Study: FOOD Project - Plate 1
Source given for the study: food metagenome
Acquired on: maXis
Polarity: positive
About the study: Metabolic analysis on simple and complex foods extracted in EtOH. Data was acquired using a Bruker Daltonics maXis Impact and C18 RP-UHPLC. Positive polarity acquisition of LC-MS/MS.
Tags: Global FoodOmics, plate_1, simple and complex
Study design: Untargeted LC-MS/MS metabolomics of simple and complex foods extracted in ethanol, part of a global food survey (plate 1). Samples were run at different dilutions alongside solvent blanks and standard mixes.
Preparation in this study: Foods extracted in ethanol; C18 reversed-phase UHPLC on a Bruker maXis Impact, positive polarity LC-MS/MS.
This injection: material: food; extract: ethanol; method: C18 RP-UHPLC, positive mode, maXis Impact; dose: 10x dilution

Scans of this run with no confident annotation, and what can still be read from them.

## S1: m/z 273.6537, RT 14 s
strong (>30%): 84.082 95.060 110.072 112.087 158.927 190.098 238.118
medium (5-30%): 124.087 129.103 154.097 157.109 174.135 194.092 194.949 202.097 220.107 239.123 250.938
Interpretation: No formula scored well. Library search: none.

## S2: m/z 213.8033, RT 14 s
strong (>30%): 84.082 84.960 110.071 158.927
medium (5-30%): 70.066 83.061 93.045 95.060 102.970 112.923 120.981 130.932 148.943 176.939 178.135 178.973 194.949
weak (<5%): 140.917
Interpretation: No formula scored well. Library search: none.

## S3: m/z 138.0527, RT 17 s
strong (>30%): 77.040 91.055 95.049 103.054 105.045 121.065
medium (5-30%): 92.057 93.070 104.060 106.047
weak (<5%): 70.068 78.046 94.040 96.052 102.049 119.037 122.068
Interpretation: Tentative composition C7H8NO2+. Much of the strong signal is not assigned to this ion.

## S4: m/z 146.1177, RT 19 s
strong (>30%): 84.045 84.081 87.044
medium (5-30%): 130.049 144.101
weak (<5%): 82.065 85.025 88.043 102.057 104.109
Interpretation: Tentatively Acetylcholine, CC(=O)OCC[N+](C)(C)C (C7H16NO2, [M]+). A better scan would help confirm this.
Candidates for C7H16NO2 [M]+, with the chance of each: Acetylcholine, CC(=O)OCC[N+](C)(C)C: 50%; Deoxycarnitine, C[N+](C)(C)CCCC(=O)O: 8%; none of these: 42%
Assigned peaks: m/z 84.045 C4H6NO+ loss of C3H10O; m/z 84.081 C5H10N+ loss of C2H6O2; m/z 87.044 C4H7O2+ loss of C3H9N

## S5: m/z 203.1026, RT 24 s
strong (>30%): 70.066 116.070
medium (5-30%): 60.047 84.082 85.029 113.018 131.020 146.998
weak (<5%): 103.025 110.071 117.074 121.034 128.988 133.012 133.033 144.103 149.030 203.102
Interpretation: [M+H]+ of C8H14N2O4; a weak lead is Ser-Pro, NC(CO)C(=O)N1CCCC1C(=O)O or something close to it. The call may need more than this one scan.
Candidates for C8H14N2O4 [M+H]+, with the chance of each: Ser-Pro, NC(CO)C(=O)N1CCCC1C(=O)O: 51%; none of these: 49%
Assigned peaks: m/z 84.082 C5H10N+; m/z 85.029 C4H5O2+; m/z 116.070 C5H10NO2+ loss of C3H5NO2; m/z 144.103 C7H14NO2+ loss of CHNO2; m/z 203.102 C8H15N2O4+ (precursor)

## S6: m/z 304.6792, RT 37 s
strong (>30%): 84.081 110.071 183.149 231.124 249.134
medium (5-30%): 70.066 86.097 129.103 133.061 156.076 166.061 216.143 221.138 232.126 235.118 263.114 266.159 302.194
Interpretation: Fragments with one fitting formula: 86.097 C5H12N+, 84.081 C5H10N+. No formula scored well. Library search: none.

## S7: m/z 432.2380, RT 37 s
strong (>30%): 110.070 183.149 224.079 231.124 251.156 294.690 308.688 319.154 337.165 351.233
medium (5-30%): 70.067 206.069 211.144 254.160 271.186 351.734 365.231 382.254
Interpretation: No formula scored well. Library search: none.

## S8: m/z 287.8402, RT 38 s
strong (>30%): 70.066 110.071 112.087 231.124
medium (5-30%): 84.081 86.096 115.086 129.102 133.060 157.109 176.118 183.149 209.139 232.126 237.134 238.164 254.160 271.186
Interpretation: Fragments with one fitting formula: 86.096 C5H12N+, 84.081 C5H10N+. No formula scored well. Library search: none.

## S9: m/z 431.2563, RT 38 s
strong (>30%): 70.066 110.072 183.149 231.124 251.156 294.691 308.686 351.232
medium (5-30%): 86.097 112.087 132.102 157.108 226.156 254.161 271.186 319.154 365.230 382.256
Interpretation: Fragments with one fitting formula: 157.108 C6H13N4O+, 132.102 C6H14NO2+. No formula scored well. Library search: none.

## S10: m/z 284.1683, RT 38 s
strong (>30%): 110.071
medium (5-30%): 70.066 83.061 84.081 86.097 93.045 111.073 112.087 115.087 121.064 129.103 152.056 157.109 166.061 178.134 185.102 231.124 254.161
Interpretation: Fragments with one fitting formula: 129.103 C6H13N2O+, 115.087 C5H11N2O+, 112.087 C5H10N3+, 86.097 C5H12N+, 84.081 C5H10N+, 83.061 C4H7N2+. No formula scored well. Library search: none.

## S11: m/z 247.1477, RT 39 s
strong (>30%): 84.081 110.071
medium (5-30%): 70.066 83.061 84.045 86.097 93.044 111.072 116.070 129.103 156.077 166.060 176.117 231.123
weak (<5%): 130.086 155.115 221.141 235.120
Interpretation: Fragments with one fitting formula: 129.103 C6H13N2O+, 116.070 C5H10NO2+, 86.097 C5H12N+, 84.081 C5H10N+, 84.045 C4H6NO+. No formula scored well. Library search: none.

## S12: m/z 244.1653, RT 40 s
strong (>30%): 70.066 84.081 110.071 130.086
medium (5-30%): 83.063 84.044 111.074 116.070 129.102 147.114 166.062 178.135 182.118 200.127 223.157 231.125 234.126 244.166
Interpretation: Tentative composition C11H22N3O3+. The call may need more than this one scan.
Assigned peaks: m/z 70.066 C4H8N+; m/z 84.044 C4H6NO+; m/z 84.081 C5H10N+; m/z 110.071 C5H8N3+; m/z 116.070 C5H10NO2+; m/z 129.102 C6H13N2O+; m/z 130.086 C6H12NO2+; m/z 147.114 C6H15N2O2+ loss of C5H7NO; m/z 182.118 C10H16NO2+ loss of CH6N2O; m/z 200.127 C10H18NO3+ loss of CH4N2; m/z 244.166 C11H22N3O3+ (precursor)

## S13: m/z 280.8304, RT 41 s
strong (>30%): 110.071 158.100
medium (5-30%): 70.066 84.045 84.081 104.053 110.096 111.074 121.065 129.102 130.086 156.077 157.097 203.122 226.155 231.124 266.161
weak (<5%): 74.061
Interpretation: No formula scored well. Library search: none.

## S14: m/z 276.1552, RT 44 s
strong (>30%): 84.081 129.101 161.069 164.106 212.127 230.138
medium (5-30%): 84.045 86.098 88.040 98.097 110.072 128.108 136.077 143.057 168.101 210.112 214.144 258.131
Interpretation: Fragments with one fitting formula: 98.097 C6H12N+, 88.040 C3H6NO2+, 84.081 C5H10N+. No formula scored well. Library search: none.

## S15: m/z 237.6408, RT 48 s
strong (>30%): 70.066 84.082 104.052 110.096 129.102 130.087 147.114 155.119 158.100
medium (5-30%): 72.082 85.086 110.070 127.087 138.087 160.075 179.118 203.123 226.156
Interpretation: No formula scored well. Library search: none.

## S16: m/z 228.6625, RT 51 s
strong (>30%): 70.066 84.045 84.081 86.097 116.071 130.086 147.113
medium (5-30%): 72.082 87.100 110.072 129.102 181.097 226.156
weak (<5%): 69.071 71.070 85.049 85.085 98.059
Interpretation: No formula scored well. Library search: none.

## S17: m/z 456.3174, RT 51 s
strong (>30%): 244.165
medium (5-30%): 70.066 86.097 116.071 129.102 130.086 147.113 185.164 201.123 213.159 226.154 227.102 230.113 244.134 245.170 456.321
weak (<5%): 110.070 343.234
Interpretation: Fragments with one fitting formula: 147.113 C6H15N2O2+, 116.071 C5H10NO2+, 86.097 C5H12N+. Ranked ion formulas (unconfirmed): C22H42N5O5+ (score 0.11, explains 80%). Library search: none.

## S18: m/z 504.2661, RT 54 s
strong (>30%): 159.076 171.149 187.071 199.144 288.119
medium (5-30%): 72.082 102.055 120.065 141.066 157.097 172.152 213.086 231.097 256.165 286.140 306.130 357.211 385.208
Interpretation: Ion C21H38N5O9+, likely [M+H]+ of C21H37N5O9; structure open.
Candidates for C21H37N5O9 [M+H]+, with the chance of each: CC(C)C(N)C(=O)NC(C(=O)NCC(=O)NC(CCC(=O)O)C(=O)NC(C(=O)O)C(C)O)C(C)C (in silico): 12%; none of these: 88%
Assigned peaks: m/z 102.055 C4H8NO2+; m/z 120.065 C4H10NO3+; m/z 141.066 C6H9N2O2+; m/z 157.097 C7H13N2O2+; m/z 159.076 C6H11N2O3+; m/z 171.149 C9H19N2O+; m/z 187.071 C7H11N2O4+; m/z 199.144 C10H19N2O2+; m/z 213.086 C7H11N5O3+•; m/z 231.097 C9H15N2O5+; m/z 256.165 C12H22N3O3+; m/z 286.140 C12H20N3O5+; m/z 288.119 C11H18N3O6+; m/z 306.130 C11H20N3O7+; m/z 385.208 C17H29N4O6+

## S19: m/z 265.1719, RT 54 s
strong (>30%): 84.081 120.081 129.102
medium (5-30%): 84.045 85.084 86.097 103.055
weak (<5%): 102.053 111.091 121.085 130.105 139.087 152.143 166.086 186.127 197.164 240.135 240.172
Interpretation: Fragments with one fitting formula: 120.081 C8H10N+, 103.055 C8H7+, 86.097 C5H12N+, 84.081 C5H10N+. No formula scored well. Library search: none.

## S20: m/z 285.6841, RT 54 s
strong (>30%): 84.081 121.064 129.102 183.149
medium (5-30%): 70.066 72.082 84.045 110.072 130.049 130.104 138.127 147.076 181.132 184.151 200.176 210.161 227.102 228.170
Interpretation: Fragments with one fitting formula: 84.081 C5H10N+, 84.045 C4H6NO+. No formula scored well. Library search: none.

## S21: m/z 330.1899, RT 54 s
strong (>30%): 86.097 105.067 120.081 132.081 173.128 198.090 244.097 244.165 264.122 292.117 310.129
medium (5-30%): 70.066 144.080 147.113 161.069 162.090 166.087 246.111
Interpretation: Fragments with one fitting formula: 147.113 C6H15N2O2+, 144.080 C10H10N+, 132.081 C9H10N+, 120.081 C8H10N+, 86.097 C5H12N+. No formula scored well. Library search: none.

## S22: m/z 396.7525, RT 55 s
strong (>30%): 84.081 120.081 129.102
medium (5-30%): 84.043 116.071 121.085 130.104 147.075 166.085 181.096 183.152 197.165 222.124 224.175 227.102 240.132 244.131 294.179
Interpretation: Fragments with one fitting formula: 120.081 C8H10N+, 116.071 C5H10NO2+, 84.081 C5H10N+. No formula scored well. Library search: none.

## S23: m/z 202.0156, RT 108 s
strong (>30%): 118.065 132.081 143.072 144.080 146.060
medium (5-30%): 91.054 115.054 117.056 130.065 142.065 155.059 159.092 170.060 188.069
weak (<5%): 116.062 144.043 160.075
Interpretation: No formula scored well. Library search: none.

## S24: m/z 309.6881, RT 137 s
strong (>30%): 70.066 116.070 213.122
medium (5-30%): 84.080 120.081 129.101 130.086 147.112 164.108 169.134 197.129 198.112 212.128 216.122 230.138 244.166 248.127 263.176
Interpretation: Fragments with one fitting formula: 84.080 C5H10N+. No formula scored well. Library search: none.

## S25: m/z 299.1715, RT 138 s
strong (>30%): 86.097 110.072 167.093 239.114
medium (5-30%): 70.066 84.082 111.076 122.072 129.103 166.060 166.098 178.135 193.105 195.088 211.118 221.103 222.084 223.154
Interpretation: Ion C13H23N4O4+, likely [M+H]+ of C13H22N4O4; structure open. Class: Carboxylic acids and derivatives.
Assigned peaks: m/z 84.082 C5H10N+; m/z 86.097 C5H12N+; m/z 110.072 C5H8N3+; m/z 122.072 C6H8N3+; m/z 129.103 C6H13N2O+; m/z 166.098 C8H12N3O+; m/z 167.093 C7H11N4O+; m/z 195.088 C8H11N4O2+; m/z 211.118 C9H15N4O2+ loss of C4H8O2; m/z 221.103 C10H13N4O2+ loss of C3H10O2; m/z 239.114 C10H15N4O3+ loss of C3H8O
